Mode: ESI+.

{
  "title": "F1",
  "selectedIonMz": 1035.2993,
  "peaks": [[147.0438, 100, "C9H7O2+"], [309.0966, 86, "C15H17O7+"], [287.0543, 56, "C15H11O6+"], [291.0862, 18, "C15H15O6+"], [288.0567, 13], [310.1004, 12], [148.0476, 12], [279.0858, 9, "C14H15O6+"], [441.1413, 9, "C13H29O16+"], [145.0492, 9, "C6H9O4+"]]
}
[M+H]+ of C47H54O26; a weak lead is CC1OC(OCC2OC(Oc3c(-c4ccc(O)cc4)oc4cc(O)cc(O)c4c3=O)C(OC(=O)C=Cc3ccc(O)cc3)C(OC3OCC(O)C(O)C3O)C2O)C(O)C(OC2OC(CO)C(O)C(O)C2O)C1O or something close to it. Class: Flavonoids. Observed at 4.5 min.
Candidates for C47H54O26 [M+H]+, with the chance of each: CC1OC(OCC2OC(Oc3c(-c4ccc(O)cc4)oc4cc(O)cc(O)c4c3=O)C(OC(=O)C=Cc3ccc(O)cc3)C(OC3OCC(O)C(O)C3O)C2O)C(O)C(OC2OC(CO)C(O)C(O)C2O)C1O: 40%; CC1OC(OCC2OC(Oc3c(-c4ccc(O)cc4)oc4cc(O)cc(O)c4c3=O)C(OC(=O)C=Cc3ccc(O)cc3)C(OC3OC(CO)C(O)C(O)C3O)C2O)C(O)C(OC2OCC(O)C(O)C2O)C1O (in silico): 4%; not listed: 56%

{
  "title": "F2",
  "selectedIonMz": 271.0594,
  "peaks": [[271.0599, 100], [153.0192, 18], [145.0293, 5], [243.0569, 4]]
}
The ion is C15H11O5+. Observed at 4.9 min.

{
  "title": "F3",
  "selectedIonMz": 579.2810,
  "peaks": [[353.2661, 100], [354.2675, 23], [579.2790, 17, "C25H48NaO11S+ (precursor)"], [577.3309, 9], [230.9917, 8], [249.0061, 6, "C8H9O7S+"], [341.0493, 5, "C9H18NaO10S+"], [355.2741, 5], [353.3190, 4], [115.0350, 4]]
}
Likely the lipid SQMG 16:0 (C25H48O11S, [M+Na]+). Observed at 6.9 min.

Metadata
Source given for the study: food metagenome
Instrument: maXis
Study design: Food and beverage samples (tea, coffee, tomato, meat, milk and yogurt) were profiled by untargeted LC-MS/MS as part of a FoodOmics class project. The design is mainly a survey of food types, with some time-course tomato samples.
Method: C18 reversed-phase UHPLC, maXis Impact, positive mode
Extract: ethanol
Material: Oolong tea
Title: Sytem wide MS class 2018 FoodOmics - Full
